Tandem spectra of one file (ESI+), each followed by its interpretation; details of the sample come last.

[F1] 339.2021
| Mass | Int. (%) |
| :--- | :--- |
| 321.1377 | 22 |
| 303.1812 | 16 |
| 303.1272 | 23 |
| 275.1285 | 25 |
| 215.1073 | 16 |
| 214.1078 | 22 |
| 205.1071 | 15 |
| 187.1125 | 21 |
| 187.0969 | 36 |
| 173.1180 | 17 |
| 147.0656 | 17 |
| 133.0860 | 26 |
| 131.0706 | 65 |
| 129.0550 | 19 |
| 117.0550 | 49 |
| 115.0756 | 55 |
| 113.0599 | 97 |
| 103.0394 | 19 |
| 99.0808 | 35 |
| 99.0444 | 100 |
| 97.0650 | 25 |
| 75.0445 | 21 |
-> Best ion formula, uncertain: C15H31O8+. Estimated probability 0.81. tR 4.3 min.
Annotated peaks: 75.0445 = C3H7O2+; 97.0650 = C6H9O+; 99.0444 = C5H7O2+; 99.0808 = C6H11O+; 103.0394 = C4H7O3+; 113.0599 = C6H9O2+; 115.0756 = C6H11O2+; 117.0550 = C5H9O3+; 129.0550 = C6H9O3+; 131.0706 = C6H11O3+; 133.0860 = C6H13O3+; 147.0656 = C6H11O4+; 173.1180 = C9H17O3+; 205.1071 = C9H17O5+; 303.1812 = C15H27O6+

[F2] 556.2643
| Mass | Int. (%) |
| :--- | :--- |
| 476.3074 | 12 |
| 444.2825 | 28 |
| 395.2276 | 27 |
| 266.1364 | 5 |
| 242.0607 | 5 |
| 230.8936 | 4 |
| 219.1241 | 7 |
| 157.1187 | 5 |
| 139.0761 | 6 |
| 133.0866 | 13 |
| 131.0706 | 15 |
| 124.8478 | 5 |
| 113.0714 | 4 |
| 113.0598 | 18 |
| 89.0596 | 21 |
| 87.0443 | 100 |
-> Best ion formula, uncertain: C20H46NO14S+. The call may need more than this one scan. Estimated probability 0.72. tR 4.3 min.
Ranked candidates for C20H42O14S [M+NH4]+: 0.40 O=S(=O)(O)OCCOCCOCCOCCOCCOCCOCCOCCOCCOCCO; 0.60 something else
Annotated peaks: 87.0443 = C4H7O2+; 89.0596 = C4H9O2+; 113.0598 = C6H9O2+; 131.0706 = C6H11O3+; 133.0866 = C6H13O3+; 139.0761 = C8H11O2+; 395.2276 = C18H35O9+

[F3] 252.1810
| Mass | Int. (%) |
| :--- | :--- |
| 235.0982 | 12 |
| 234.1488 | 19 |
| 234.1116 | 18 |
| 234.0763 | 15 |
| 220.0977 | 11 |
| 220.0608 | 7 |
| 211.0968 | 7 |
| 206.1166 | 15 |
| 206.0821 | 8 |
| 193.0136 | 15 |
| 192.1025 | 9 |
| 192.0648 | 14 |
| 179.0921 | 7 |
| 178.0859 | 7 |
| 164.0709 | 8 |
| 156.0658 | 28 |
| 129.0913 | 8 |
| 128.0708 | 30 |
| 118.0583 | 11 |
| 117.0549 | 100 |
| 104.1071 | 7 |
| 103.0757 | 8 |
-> Low-mass fragments fit 104.1071 C5H14NO+, 103.0757 C5H11O2+. Formula candidates: C11H26NO5+, score 0.12. tR 4.3 min.

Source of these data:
Source given for the study: environmental samples
MS platform: Q Exactive
Preparation in this study: Water and aerosol filter extracts cleaned up by PPL solid-phase extraction, analysed by non-targeted LC-MS/MS on a Q Exactive.
Material: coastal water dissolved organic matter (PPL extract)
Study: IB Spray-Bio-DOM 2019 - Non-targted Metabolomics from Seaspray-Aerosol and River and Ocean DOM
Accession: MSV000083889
